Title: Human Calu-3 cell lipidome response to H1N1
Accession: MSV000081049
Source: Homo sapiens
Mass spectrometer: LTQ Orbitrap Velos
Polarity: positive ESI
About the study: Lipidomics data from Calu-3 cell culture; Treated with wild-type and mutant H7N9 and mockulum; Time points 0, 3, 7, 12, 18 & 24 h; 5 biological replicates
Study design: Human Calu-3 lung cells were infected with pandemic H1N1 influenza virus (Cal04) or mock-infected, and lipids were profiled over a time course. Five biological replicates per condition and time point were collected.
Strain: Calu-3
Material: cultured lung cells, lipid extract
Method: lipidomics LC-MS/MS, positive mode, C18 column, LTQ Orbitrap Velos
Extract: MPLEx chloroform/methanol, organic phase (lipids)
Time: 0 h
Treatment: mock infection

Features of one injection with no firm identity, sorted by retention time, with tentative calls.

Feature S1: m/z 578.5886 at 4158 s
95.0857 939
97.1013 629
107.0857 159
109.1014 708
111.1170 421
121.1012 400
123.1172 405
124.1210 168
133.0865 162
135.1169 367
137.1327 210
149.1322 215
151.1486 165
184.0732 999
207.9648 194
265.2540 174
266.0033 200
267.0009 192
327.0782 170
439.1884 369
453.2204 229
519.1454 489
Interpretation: Fragments with one fitting formula: 151.1486 C11H19+, 149.1322 C11H17+, 137.1327 C10H17+, 135.1169 C10H15+, 133.0865 C6H13O3+, 123.1172 C9H15+, 121.1012 C9H13+, 111.1170 C8H15+, 109.1014 C8H13+, 107.0857 C8H11+, 97.1013 C7H13+, 95.0857 C7H11+.

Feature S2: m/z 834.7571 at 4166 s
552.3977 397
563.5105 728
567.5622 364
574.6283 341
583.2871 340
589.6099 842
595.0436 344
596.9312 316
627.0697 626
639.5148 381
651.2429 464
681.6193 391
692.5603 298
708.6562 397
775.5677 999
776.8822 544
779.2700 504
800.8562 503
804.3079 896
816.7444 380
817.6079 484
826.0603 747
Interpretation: Ion formula probably C52H100NO6+.

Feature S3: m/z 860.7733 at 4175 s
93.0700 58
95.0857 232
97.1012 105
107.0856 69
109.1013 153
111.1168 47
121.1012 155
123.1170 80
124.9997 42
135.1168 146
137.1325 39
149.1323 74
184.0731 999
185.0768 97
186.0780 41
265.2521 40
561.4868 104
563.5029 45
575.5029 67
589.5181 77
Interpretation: Fragments with one fitting formula: 149.1323 C11H17+, 135.1168 C10H15+, 123.1170 C9H15+, 121.1012 C9H13+, 109.1013 C8H13+, 107.0856 C8H11+, 97.1012 C7H13+, 95.0857 C7H11+, 93.0700 C7H9+.

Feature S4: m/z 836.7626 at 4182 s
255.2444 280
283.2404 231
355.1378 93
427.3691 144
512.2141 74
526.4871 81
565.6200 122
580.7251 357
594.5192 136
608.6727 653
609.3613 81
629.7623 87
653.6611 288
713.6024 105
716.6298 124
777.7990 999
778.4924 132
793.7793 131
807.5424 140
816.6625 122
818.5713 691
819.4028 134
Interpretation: Ion formula probably C52H100NO6+. What was isolated is the M+2 isotope of that ion.

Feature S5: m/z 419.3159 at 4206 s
95.0857 55 C7H11+
97.1016 35
123.1163 43 C9H15+
135.0805 199 C9H11O+
149.0233 999 C8H5O3+
150.0338 36
156.8659 34
164.9153 42
202.2121 35
229.7848 35
240.0755 38
244.1832 38
266.9813 42
282.1142 39
286.2630 38
294.0740 36
359.1832 32
383.0846 35
419.3159 114 C26H43O4+ (precursor)
Interpretation: Likely formula C26H42O4 ([M+H]+, ion C26H43O4+). (p = 0.83)

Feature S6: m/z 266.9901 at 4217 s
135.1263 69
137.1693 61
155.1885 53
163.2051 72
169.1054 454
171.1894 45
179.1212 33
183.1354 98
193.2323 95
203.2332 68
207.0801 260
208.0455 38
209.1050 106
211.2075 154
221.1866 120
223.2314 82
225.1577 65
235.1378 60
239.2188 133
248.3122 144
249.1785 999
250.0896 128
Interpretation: Reads as inorganic or metal-containing ion. A better scan would help confirm this. (p = 0.78)

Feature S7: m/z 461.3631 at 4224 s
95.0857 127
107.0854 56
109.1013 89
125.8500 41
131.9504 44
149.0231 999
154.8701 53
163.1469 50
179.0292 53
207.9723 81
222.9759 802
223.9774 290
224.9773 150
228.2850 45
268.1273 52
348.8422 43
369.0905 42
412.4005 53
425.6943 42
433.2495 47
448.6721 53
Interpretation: Ion formula probably C29H49O4+. The call may need more than this one scan.

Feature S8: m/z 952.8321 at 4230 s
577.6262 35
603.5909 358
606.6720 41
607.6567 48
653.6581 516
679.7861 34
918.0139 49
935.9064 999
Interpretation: Ion formula probably C61H110NO6+.
